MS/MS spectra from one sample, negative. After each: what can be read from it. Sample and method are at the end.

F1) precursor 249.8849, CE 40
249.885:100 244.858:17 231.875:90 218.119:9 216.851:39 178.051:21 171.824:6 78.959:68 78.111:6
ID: Likely inorganic or metal-containing ion. Estimated probability 0.80. Eluted at 782 s.

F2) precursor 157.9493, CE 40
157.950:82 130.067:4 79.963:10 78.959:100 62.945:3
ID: Likely inorganic or metal-containing ion. Estimated probability 0.80. The spectrum may be mixed. Eluted at 786 s.

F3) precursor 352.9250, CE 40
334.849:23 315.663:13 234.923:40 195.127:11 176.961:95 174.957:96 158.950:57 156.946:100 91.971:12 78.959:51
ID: Likely inorganic or metal-containing ion. Estimated probability 0.80. Eluted at 783 s.

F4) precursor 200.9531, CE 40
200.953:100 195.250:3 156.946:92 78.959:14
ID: Likely inorganic or metal-containing ion. Estimated probability 0.65. Eluted at 785 s.

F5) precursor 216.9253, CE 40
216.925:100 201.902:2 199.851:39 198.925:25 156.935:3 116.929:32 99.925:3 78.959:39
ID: Likely inorganic or metal-containing ion. Estimated probability 0.80. The spectrum may be mixed. Eluted at 784 s.

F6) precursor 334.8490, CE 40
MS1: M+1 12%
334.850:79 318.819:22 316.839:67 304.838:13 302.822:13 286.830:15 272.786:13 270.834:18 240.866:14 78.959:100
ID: Likely inorganic or metal-containing ion. Estimated probability 0.80. Eluted at 787 s.

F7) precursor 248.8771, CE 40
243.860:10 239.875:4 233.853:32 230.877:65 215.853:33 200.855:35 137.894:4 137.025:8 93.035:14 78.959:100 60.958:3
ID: Likely inorganic or metal-containing ion. Estimated probability 0.80. The spectrum may be mixed. Eluted at 786 s.

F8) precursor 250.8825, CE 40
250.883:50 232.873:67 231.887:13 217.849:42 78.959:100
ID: Likely inorganic or metal-containing ion. Estimated probability 0.80. Eluted at 788 s.

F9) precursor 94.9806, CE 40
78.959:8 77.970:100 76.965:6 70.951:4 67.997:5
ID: Likely inorganic or metal-containing ion. Estimated probability 0.65. Eluted at 785 s.

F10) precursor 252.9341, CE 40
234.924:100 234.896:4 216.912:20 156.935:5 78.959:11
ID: Likely inorganic or metal-containing ion. Estimated probability 0.80. Eluted at 785 s.

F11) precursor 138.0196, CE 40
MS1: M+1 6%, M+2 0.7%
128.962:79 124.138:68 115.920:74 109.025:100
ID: Best ion formula, uncertain: C6H4NO3-. Much of the strong signal is not assigned to this ion. Eluted at 787 s.

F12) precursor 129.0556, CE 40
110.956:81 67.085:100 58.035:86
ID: Best ion formula, uncertain: C6H9O3-. The spectrum may be mixed. Eluted at 783 s.

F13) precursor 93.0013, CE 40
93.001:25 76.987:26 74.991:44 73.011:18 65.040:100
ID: Best ion formula, uncertain: C2H5O2S-. This ion alone may not settle the call. The spectrum may be mixed. Eluted at 785 s.

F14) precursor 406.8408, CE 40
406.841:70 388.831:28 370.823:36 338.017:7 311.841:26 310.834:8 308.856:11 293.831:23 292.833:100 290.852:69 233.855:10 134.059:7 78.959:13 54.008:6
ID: Likely inorganic or metal-containing ion. Estimated probability 0.80. Eluted at 786 s.

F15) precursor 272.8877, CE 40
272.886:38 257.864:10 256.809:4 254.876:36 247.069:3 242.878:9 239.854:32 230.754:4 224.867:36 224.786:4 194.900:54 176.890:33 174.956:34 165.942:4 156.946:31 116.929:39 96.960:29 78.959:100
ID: Likely inorganic or metal-containing ion. Estimated probability 0.80. Eluted at 782 s.

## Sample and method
Instrument: Thermo Q Exactive HF-X Orbitrap
Study design: Mice were infected intraperitoneally with Escherichia coli and serum was collected 48 hours later to study changes in microbial metabolites. Infected mice are compared with uninfected controls by non-targeted metabolomics.
Preparation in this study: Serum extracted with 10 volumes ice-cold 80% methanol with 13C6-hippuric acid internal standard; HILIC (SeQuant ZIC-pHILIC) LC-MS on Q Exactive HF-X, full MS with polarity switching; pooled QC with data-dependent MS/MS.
Method: negative ion data-dependent MS/MS
Run type: pooled QC
Run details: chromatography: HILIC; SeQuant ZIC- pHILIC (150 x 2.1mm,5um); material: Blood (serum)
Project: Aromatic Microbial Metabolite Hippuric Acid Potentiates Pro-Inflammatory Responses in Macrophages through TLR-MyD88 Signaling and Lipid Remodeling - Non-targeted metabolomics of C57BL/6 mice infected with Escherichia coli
